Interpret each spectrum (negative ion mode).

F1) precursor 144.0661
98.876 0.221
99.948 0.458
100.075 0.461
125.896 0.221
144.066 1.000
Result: Best ion formula, uncertain: C6H10NO3-. The spectrum may be mixed. It comes off at 4 s. Energy setting: 40.

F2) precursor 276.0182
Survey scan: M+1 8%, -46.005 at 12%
58.958 0.067
102.948 0.245
130.086 0.090
186.022 1.000 (C7H8NO3S- (loss of C2H2O4))
188.009 0.070
190.837 0.055
230.013 0.388 (C8H8NO5S- (loss of CH2O2))
232.027 0.135 (C8H10NO5S- (loss of CO2))
236.183 0.052
248.023 0.297 (C8H10NO6S- (loss of CO))
Result: Best ion formula, uncertain: C9H10NO7S-. (p = 0.67). It comes off at 4 s. Energy setting: 40.

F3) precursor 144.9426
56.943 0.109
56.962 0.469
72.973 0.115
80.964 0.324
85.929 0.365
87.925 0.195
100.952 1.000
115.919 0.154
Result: Likely inorganic or metal-containing ion. (p = 0.80). It comes off at 4 s. Energy setting: 40.

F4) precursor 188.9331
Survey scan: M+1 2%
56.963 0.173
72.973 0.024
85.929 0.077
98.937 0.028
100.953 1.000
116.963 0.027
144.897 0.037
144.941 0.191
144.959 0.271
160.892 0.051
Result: Likely inorganic or metal-containing ion. (p = 0.80). It comes off at 3 s. Energy setting: 40.

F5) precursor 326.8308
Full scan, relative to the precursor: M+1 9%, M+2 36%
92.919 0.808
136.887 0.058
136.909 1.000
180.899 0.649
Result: Likely inorganic or metal-containing ion. (p = 0.80). It comes off at 3 s. Energy setting: 40.

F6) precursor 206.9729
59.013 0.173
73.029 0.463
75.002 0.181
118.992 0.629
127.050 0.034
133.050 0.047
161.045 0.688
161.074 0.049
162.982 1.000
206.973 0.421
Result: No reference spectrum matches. No confident formula. Mass differences fit CO2 to 162.982. The spectrum may be mixed. It comes off at 11 s. Energy setting: 40.

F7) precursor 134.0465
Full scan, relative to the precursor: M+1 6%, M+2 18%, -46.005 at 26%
92.025 0.059 (C4H2N3- (loss of CH2N2))
107.036 0.164 (C4H3N4- (loss of HCN))
134.047 1.000 (C5H4N5- (precursor))
Result: The ion is C5H4N5-. This scan alone may not settle the call. (p = 0.98). It comes off at 4 s. Energy setting: 40.

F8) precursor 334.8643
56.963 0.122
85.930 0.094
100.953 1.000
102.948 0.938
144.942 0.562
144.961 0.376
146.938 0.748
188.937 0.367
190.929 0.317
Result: Likely inorganic or metal-containing ion. (p = 0.80). It comes off at 4 s. Energy setting: 40.

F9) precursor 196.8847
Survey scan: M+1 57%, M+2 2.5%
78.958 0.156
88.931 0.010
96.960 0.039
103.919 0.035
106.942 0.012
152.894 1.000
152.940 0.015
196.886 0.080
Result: Likely inorganic or metal-containing ion. (p = 0.80). It comes off at 7 s. Energy setting: 40.

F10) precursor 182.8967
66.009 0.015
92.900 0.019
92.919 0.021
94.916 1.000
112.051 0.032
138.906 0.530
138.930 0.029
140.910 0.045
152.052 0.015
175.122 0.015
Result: Likely inorganic or metal-containing ion. (p = 0.80). It comes off at 5 s. Energy setting: 40.

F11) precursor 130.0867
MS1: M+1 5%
86.060 0.009 (C4H8NO- (loss of C2H4O))
88.040 0.073 (C3H6NO2- (loss of C3H6))
130.086 1.000 (C6H12NO2- (precursor))
Result: The ion is C6H12NO2-. Class: Carboxylic acids and derivatives. (p = 0.98). It comes off at 10 s. Energy setting: 40.

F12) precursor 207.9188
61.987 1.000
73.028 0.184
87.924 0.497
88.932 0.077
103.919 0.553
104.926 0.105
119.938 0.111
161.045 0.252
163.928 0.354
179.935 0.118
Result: Likely inorganic or metal-containing ion. (p = 0.80) The spectrum may be mixed. It comes off at 3 s. Energy setting: 40.

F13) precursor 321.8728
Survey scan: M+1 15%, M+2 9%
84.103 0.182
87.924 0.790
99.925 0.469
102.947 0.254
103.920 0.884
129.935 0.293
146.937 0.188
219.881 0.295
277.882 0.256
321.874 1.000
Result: Likely inorganic or metal-containing ion. (p = 0.80). It comes off at 5 s. Energy setting: 40.

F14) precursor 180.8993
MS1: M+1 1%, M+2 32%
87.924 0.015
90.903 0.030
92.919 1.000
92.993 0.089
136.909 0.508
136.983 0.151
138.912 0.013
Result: Likely inorganic or metal-containing ion. (p = 0.80). It comes off at 8 s. Energy setting: 40.

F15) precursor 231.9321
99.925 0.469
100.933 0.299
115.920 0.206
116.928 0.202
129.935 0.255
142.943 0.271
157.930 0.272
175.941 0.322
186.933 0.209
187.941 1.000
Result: Likely inorganic or metal-containing ion. (p = 0.80). It comes off at 3 s. Energy setting: 40.

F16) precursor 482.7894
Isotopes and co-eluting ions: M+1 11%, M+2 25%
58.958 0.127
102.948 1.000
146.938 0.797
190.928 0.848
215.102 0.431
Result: Likely inorganic or metal-containing ion. (p = 0.80). It comes off at 7 s. Energy setting: 40.

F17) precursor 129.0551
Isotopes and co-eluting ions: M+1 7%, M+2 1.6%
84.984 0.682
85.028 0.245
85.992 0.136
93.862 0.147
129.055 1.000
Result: Best ion formula, uncertain: C6H9O3-. It comes off at 9 s. Energy setting: 40.

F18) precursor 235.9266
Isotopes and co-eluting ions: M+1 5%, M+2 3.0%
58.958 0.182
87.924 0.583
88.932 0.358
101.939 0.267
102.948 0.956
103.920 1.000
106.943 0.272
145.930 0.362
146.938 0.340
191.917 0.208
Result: Likely inorganic or metal-containing ion. (p = 0.80). It comes off at 10 s. Energy setting: 40.

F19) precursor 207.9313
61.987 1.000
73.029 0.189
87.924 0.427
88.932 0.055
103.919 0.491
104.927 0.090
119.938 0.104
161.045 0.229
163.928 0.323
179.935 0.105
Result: Likely inorganic or metal-containing ion. (p = 0.80) The spectrum may be mixed. It comes off at 3 s. Energy setting: 40.

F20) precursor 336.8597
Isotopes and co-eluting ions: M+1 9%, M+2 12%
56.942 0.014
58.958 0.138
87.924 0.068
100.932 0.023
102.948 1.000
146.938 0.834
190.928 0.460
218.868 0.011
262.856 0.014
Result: Likely inorganic or metal-containing ion. (p = 0.80). It comes off at 3 s. Energy setting: 40.

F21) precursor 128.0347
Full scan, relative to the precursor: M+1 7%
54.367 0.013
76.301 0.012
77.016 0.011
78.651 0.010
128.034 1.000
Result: The ion is C5H6NO3-. This scan alone may not settle the call. It comes off at 3 s. Energy setting: 40.

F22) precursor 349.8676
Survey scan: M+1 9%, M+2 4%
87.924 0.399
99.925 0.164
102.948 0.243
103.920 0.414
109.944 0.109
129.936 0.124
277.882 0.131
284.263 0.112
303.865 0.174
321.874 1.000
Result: Likely inorganic or metal-containing ion. (p = 0.80). It comes off at 4 s. Energy setting: 40.

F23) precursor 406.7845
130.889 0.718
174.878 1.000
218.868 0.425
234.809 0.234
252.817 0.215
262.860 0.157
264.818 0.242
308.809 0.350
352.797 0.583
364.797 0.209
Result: Likely inorganic or metal-containing ion. (p = 0.65). It comes off at 7 s. Energy setting: 40.

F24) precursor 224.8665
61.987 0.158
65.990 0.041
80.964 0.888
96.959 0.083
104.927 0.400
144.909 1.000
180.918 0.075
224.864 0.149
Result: Likely inorganic or metal-containing ion. (p = 0.80). It comes off at 11 s. Energy setting: 40.

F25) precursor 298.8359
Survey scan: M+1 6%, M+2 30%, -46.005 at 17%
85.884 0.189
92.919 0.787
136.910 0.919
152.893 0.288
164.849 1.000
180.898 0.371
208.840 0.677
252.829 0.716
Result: Likely inorganic or metal-containing ion. (p = 0.80). It comes off at 5 s. Energy setting: 40.

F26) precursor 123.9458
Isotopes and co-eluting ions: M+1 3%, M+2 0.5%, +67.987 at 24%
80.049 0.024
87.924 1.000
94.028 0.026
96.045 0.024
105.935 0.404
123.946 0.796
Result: Likely inorganic or metal-containing ion. (p = 0.80). It comes off at 4 s. Energy setting: 40.

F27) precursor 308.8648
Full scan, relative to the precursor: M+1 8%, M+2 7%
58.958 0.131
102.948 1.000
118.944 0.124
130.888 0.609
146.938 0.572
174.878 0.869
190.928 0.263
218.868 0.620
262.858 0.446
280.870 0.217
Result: Likely inorganic or metal-containing ion. (p = 0.80). It comes off at 3 s. Energy setting: 40.

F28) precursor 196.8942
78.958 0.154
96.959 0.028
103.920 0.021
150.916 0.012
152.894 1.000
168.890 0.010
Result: Likely inorganic or metal-containing ion. (p = 0.80) The spectrum may be mixed. It comes off at 8 s. Energy setting: 40.

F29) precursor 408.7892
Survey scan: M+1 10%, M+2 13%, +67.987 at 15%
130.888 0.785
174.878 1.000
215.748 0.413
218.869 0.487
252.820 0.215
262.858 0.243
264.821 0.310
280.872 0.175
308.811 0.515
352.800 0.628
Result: Likely inorganic or metal-containing ion. (p = 0.80). It comes off at 4 s. Energy setting: 40.

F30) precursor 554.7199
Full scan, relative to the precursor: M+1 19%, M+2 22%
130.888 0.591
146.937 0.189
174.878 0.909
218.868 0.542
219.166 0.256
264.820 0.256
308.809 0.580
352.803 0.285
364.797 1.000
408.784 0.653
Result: Likely inorganic or metal-containing ion. (p = 0.80). It comes off at 8 s. Energy setting: 40.

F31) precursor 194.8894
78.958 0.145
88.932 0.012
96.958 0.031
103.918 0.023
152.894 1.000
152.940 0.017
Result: Likely inorganic or metal-containing ion. (p = 0.65) The spectrum may be mixed. It comes off at 5 s. Energy setting: 40.

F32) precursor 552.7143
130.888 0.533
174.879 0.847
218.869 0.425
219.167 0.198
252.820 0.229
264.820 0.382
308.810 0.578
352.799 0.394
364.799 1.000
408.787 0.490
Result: Likely inorganic or metal-containing ion. (p = 0.80). It comes off at 4 s. Energy setting: 40.

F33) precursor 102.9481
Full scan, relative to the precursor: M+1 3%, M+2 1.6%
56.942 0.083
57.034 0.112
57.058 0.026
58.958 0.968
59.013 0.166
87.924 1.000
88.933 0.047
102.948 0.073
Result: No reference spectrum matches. No confident formula. Mass differences fit CO2 to 58.958. It comes off at 3 s. Energy setting: 40.

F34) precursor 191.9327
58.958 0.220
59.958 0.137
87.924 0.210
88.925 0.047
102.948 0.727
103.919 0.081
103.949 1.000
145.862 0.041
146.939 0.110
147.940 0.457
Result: Likely inorganic or metal-containing ion. (p = 0.80). It comes off at 11 s. Energy setting: 40.
